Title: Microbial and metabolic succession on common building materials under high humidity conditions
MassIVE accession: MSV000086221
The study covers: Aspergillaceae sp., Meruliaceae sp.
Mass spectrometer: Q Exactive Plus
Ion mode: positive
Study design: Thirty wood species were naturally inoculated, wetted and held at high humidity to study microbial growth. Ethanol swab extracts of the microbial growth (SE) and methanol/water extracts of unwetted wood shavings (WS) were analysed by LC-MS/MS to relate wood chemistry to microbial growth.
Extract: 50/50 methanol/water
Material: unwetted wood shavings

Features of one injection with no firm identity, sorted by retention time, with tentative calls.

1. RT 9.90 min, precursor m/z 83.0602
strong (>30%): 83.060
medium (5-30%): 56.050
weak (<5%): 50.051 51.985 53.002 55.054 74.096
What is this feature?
Likely formula C4H6N2 ([M+H]+, ion C4H7N2+). This scan alone may not settle the call. Estimated probability 0.91.
Peak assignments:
- 83.060 = C4H7N2+ precursor
- 56.050 = C3H6N+ (HCN lost)
Chance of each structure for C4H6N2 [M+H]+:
- 0.31 Fomepizole, Cc1cn[nH]c1
- 0.07 4-methylimidazole, Cc1cnc[nH]1
- 0.06 1-Methylimidazole, Cn1ccnc1
- 0.56 something else

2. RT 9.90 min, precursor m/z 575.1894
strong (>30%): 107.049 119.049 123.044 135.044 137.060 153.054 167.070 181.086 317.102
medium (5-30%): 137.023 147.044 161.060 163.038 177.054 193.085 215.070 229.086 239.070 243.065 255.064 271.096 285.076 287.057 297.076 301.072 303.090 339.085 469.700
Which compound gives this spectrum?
Ranked ion formulas (unconfirmed): C32H31O10+ (100% of fragment height).

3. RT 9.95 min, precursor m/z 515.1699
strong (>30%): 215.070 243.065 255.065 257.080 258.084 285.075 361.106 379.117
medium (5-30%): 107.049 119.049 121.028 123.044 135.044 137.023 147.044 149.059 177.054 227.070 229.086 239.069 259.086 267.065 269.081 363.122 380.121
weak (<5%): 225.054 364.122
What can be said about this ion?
Likely formula C30H26O8 ([M+H]+, ion C30H27O8+). Estimated probability 0.83.
Peak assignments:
- 379.117 = C22H19O6+
- 363.122 = C22H19O5+
- 361.106 = C22H17O5+
- 285.075 = C16H13O5+
- 269.081 = C16H13O4+
- 267.065 = C16H11O4+
- 257.080 = C15H13O4+
- 255.065 = C15H11O4+
- 243.065 = C14H11O4+
- 239.069 = C15H11O3+
- 229.086 = C14H13O3+
- 227.070 = C14H11O3+
- 225.054 = C14H9O3+
- 215.070 = C13H11O3+
- 177.054 = C10H9O3+
- 149.059 = C9H9O2+
- 147.044 = C9H7O2+
- 137.023 = C7H5O3+
- 135.044 = C8H7O2+
- 123.044 = C7H7O2+
- 121.028 = C7H5O2+
- 119.049 = C8H7O+
- 107.049 = C7H7O+

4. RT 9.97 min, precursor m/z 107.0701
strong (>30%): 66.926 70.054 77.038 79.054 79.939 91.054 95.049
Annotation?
Likely formula C4H10O3 ([M+H]+, ion C4H11O3+).

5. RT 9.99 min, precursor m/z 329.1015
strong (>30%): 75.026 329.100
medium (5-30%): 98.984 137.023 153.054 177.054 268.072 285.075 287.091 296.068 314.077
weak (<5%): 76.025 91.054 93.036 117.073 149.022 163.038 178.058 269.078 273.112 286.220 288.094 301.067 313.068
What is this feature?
Best ion formula, uncertain: C18H17O6+. Estimated probability 0.87.
Peak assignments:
- 329.100 = C18H17O6+ precursor
- 314.077 = C17H14O6+•
- 313.068 = C17H13O6+ (CH4 lost)
- 296.068 = C17H12O5+•
- 287.091 = C16H15O5+ (C2H2O lost)
- 285.075 = C16H13O5+ (C2H4O lost)
- 273.112 = C16H17O4+ (C2O2 lost)
- 268.072 = C16H12O4+•
- 177.054 = C10H9O3+
- 163.038 = C9H7O3+
- 153.054 = C8H9O3+
- 149.022 = C8H5O3+
- 137.023 = C7H5O3+
- 91.054 = C7H7+
Chance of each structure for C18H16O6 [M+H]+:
- 0.06 3'-Hydroxy-5,7,4'-trimethoxy-4-phenylcoumarin, COc1cc(OC)c2c(-c3ccc(OC)c(O)c3)cc(=O)oc2c1
- 0.05 3-(3-hydroxy-4-methoxyphenyl)-5,7-dimethoxychromen-4-one, COc1cc(OC)c2c(=O)c(-c3ccc(OC)c(O)c3)coc2c1
- 0.89 something else

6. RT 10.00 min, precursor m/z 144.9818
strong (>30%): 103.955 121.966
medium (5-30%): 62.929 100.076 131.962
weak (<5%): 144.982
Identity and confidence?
Reads as inorganic or metal-containing ion. Estimated probability 0.80.

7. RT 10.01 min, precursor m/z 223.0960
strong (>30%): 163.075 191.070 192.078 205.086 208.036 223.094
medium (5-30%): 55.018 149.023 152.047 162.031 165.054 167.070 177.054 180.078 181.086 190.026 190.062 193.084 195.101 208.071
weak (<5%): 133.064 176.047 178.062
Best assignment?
[M+H]+ of C12H14O4; best candidate, uncertain: 3,4,5-trimethoxycinnamic aldehyde, COc1cc(C=CC=O)cc(OC)c1OC. Class: Cinnamaldehydes. Estimated probability 0.69.
Peak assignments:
- 223.094 = C12H15O4+ precursor
- 205.086 = C12H13O3+ (H2O lost)
- 195.101 = C11H15O3+ (CO lost)
- 192.078 = C11H12O3+•
- 191.070 = C11H11O3+ (CH4O lost)
- 190.062 = C11H10O3+•
- 181.086 = C10H13O3+ (C2H2O lost)
- 180.078 = C10H12O3+•
- 177.054 = C10H9O3+ (C2H6O lost)
- 167.070 = C9H11O3+ (C3H4O lost)
- 165.054 = C9H9O3+ (C3H6O lost)
- 163.075 = C10H11O2+ (C2H4O2 lost)
- 149.023 = C8H5O3+ (C4H10O lost)
- 133.064 = C9H9O+ (C3H6O3 lost)
- 55.018 = C3H3O+
Chance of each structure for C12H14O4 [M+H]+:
- 0.69 3,4,5-trimethoxycinnamic aldehyde, COc1cc(C=CC=O)cc(OC)c1OC
- 0.05 Apiole, C=CCc1cc(OC)c2c(c1OC)OCO2
- 0.05 3-(2,4,5-Trimethoxyphenyl)-2-propenal, COc1cc(OC)c(OC)cc1C=CC=O
- 0.21 something else

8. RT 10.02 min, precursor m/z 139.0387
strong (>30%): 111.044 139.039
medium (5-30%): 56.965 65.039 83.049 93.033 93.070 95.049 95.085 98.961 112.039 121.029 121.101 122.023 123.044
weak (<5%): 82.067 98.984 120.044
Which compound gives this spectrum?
[M+H]+ of C7H6O3; best candidate, uncertain: 3,4-Dihydroxybenzaldehyde, O=Cc1ccc(O)c(O)c1. Estimated probability 0.57.
Peak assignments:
- 139.039 = C7H7O3+ precursor
- 121.029 = C7H5O2+ (H2O lost)
- 111.044 = C6H7O2+ (CO lost)
- 95.049 = C6H7O+ (CO2 lost)
- 93.033 = C6H5O+ (CH2O2 lost)
- 83.049 = C5H7O+ (C2O2 lost)
- 65.039 = C5H5+ (C2H2O3 lost)
Chance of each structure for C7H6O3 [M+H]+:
- 0.57 3,4-Dihydroxybenzaldehyde, O=Cc1ccc(O)c(O)c1
- 0.06 2,3-Dihydroxybenzaldehyde, O=Cc1cccc(O)c1O
- 0.04 2,5-Dihydroxybenzaldehyde, O=Cc1cc(O)ccc1O
- 0.33 something else

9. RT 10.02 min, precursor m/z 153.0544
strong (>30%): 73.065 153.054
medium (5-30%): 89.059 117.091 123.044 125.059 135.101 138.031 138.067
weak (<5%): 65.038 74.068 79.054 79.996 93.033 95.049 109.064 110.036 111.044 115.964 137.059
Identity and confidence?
The ion is C8H9O3+.

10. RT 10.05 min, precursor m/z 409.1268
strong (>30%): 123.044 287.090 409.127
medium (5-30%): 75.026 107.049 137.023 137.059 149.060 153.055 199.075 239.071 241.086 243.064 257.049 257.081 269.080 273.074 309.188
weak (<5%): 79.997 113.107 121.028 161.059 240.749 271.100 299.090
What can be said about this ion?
Ranked ion formulas (unconfirmed): C15H25N2O9S+ (94% of fragment height).

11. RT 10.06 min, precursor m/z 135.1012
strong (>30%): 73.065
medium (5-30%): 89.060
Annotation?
[M+H]+ of C6H14O3, probably 2-(2-Ethoxyethoxy)ethanol, CCOCCOCCO. Class: Organooxygen compounds. Estimated probability 0.80.
Peak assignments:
- 89.060 = C4H9O2+ (C2H6O lost)
- 73.065 = C4H9O+ (piece *CCOCC)
Chance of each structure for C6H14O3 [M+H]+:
- 0.80 2-(2-Ethoxyethoxy)ethanol, CCOCCOCCO
- 0.20 something else

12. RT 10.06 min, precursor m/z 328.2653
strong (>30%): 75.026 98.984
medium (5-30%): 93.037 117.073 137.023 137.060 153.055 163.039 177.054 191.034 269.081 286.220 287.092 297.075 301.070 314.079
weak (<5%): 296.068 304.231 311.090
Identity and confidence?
Best ion formula, uncertain: C19H38NOS+. This scan alone may not settle the call. Some main peaks are unassigned, so the spectrum may be mixed.

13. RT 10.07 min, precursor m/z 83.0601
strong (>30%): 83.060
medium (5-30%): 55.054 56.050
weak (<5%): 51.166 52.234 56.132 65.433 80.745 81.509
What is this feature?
The ion is C4H7N2+. This scan alone may not settle the call.

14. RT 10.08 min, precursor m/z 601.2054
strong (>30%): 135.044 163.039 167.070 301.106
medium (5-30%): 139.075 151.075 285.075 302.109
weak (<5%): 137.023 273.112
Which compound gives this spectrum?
Likely formula C17H16O5 ([2M+H]+, ion C34H33O10+). This ion alone may not settle the call. Estimated probability 0.84.
Peak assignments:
- 301.106 = C17H17O5+
- 285.075 = C16H13O5+
- 273.112 = C16H17O4+
- 167.070 = C9H11O3+
- 163.039 = C9H7O3+
- 151.075 = C9H11O2+
- 139.075 = C8H11O2+
- 137.023 = C7H5O3+
- 135.044 = C8H7O2+

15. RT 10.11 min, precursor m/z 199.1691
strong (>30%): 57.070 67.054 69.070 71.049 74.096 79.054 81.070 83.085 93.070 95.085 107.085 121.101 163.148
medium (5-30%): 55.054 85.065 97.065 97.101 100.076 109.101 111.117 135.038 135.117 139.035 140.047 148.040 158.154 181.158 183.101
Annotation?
Likely formula C12H22O2 ([M+H]+, ion C12H23O2+). Estimated probability 0.73.
Peak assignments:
- 181.158 = C12H21O+ (H2O lost)
- 163.148 = C12H19+ (2 H2O lost)
- 135.117 = C10H15+ (C2H8O2 lost)
- 121.101 = C9H13+ (C3H10O2 lost)
- 111.117 = C8H15+ (C4H8O2 lost)
- 109.101 = C8H13+ (C4H10O2 lost)
- 107.085 = C8H11+ (C4H12O2 lost)
- 97.101 = C7H13+
- 97.065 = C6H9O+
- 95.085 = C7H11+
- 93.070 = C7H9+
- 85.065 = C5H9O+
- 83.085 = C6H11+
- 81.070 = C6H9+
- 79.054 = C6H7+
- 71.049 = C4H7O+
- 69.070 = C5H9+
- 67.054 = C5H7+
- 57.070 = C4H9+
- 55.054 = C4H7+

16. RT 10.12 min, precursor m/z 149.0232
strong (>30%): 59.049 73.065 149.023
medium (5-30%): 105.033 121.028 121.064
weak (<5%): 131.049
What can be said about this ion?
Best ion formula, uncertain: C8H5O3+. This spectrum alone may not be enough to confirm it. Some main peaks are unassigned, so the spectrum may be mixed.

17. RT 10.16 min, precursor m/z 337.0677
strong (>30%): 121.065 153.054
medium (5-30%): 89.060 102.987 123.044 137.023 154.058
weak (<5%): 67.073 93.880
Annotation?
[M+Na]+ of C17H14O6; best candidate, uncertain: COC(=O)c1cc(COc2ccc3ccc(=O)oc3c2)c(C)o1. Estimated probability 0.65.
Peak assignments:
- 153.054 = C8H9O3+
- 137.023 = C7H5O3+
- 123.044 = C7H7O2+
- 121.065 = C8H9O+
Chance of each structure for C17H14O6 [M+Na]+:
- 0.65 COC(=O)c1cc(COc2ccc3ccc(=O)oc3c2)c(C)o1
- 0.35 something else

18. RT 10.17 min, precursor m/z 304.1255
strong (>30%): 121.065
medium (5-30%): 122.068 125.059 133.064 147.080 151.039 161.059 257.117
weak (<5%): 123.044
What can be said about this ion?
No confident match or formula.

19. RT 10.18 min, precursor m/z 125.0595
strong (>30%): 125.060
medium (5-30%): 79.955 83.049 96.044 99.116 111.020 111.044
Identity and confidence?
Likely formula C7H8O2 ([M+H]+, ion C7H9O2+).
